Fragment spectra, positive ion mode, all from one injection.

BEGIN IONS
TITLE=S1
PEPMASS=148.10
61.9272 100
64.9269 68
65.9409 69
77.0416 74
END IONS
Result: Likely inorganic or metal-containing ion. This scan alone may not settle the call. Observed at 19.3 min.

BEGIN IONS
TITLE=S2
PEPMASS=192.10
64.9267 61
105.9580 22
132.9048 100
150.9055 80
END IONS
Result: Likely inorganic or metal-containing ion. This scan alone may not settle the call. Observed at 19.3 min.

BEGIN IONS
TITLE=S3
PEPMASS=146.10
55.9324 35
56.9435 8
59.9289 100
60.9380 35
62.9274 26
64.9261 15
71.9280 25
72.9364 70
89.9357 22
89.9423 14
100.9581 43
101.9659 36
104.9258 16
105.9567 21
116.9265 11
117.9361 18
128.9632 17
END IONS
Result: Likely inorganic or metal-containing ion. Observed at 19.3 min.

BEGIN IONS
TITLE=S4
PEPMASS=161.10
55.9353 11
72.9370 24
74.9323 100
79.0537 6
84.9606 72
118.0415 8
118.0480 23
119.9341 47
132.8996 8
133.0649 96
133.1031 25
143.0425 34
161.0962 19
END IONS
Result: Likely inorganic or metal-containing ion. This scan alone may not settle the call. Observed at 19.3 min.

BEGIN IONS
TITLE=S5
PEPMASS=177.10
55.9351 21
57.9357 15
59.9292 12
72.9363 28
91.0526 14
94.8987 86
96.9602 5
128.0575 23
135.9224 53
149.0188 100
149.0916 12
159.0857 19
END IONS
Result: Likely inorganic or metal-containing ion. This scan alone may not settle the call. Observed at 19.3 min.

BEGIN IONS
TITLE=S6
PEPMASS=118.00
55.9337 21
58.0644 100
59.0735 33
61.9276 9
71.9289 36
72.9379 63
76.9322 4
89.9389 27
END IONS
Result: Likely inorganic or metal-containing ion. Observed at 19.3 min.

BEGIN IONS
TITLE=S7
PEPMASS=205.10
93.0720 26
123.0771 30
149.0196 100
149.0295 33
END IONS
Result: Likely inorganic or metal-containing ion. This scan alone may not settle the call. Observed at 19.3 min.

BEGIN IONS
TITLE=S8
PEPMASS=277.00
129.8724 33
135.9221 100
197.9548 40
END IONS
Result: Likely inorganic or metal-containing ion. This scan alone may not settle the call. Observed at 19.3 min.

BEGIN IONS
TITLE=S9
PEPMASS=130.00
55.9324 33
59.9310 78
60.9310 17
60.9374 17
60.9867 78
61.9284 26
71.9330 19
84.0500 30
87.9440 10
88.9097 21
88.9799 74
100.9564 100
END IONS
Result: Likely inorganic or metal-containing ion. Observed at 19.3 min.

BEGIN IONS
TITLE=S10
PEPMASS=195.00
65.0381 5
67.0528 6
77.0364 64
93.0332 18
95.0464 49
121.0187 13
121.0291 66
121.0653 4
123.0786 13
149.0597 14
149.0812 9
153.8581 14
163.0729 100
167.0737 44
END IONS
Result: No annotation. Observed at 19.3 min.

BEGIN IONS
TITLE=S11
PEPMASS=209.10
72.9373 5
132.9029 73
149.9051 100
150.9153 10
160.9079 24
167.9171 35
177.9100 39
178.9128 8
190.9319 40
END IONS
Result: Likely inorganic or metal-containing ion. Observed at 19.3 min.

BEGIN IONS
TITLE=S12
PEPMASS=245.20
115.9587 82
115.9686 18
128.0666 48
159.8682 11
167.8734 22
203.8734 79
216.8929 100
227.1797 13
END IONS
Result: Likely inorganic or metal-containing ion. This scan alone may not settle the call. Observed at 19.3 min.

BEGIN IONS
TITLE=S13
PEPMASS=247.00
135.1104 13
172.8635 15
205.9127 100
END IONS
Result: Likely inorganic or metal-containing ion. This scan alone may not settle the call. Observed at 19.3 min.

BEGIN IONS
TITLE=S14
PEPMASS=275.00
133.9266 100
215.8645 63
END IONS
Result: Likely inorganic or metal-containing ion. This scan alone may not settle the call. Observed at 19.3 min.

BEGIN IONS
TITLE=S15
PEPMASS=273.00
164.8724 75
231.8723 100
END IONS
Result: Likely inorganic or metal-containing ion. This scan alone may not settle the call. Observed at 19.3 min.

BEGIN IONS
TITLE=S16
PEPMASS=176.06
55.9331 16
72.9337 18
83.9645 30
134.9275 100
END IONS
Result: Likely inorganic or metal-containing ion. This scan alone may not settle the call. Observed at 19.3 min.

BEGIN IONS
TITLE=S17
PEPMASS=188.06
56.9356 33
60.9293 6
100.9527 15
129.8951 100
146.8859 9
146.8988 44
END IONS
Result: Likely inorganic or metal-containing ion. Observed at 19.3 min.

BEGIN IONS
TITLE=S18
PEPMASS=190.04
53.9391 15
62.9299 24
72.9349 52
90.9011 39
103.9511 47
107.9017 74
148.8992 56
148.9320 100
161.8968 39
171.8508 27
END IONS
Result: Likely inorganic or metal-containing ion. Observed at 19.3 min.

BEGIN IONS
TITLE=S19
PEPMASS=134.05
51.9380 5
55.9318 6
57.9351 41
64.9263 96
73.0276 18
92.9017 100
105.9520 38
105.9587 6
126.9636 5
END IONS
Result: Likely inorganic or metal-containing ion. Observed at 19.3 min.

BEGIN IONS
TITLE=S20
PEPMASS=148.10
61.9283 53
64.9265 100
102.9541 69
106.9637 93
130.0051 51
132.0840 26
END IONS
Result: Likely inorganic or metal-containing ion. This scan alone may not settle the call. Observed at 19.3 min.

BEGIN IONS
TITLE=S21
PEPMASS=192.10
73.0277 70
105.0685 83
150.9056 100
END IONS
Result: Likely inorganic or metal-containing ion. This scan alone may not settle the call. Observed at 19.3 min.

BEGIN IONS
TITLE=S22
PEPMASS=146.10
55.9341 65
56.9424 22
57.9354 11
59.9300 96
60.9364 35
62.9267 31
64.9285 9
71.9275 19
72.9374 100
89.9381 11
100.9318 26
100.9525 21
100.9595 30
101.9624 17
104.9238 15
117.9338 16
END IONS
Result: Likely inorganic or metal-containing ion. Observed at 19.3 min.

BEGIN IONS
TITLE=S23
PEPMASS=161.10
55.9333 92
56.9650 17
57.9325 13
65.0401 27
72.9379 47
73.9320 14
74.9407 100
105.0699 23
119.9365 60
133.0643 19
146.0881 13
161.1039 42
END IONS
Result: Likely inorganic or metal-containing ion. This scan alone may not settle the call. Observed at 19.3 min.

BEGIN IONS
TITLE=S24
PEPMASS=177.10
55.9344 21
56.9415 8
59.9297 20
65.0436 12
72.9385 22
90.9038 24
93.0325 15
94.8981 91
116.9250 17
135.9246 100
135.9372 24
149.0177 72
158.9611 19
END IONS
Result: Likely inorganic or metal-containing ion. This scan alone may not settle the call. Observed at 19.3 min.

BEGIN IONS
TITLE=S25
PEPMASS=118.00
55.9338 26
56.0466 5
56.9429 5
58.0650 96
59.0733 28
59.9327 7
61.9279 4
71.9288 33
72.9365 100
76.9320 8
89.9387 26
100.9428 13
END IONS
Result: Likely inorganic or metal-containing ion. Observed at 19.3 min.

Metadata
Sample origin: Mus musculus
Mass spectrometer: ABI Sciex 5600 TripleTOF
Preparation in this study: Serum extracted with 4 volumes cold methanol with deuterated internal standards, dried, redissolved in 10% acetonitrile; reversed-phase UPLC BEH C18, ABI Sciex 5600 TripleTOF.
Material: serum
Treatment: none (chow diet)
Genotype: Ahr heterozygous (Ahr+/-)
Run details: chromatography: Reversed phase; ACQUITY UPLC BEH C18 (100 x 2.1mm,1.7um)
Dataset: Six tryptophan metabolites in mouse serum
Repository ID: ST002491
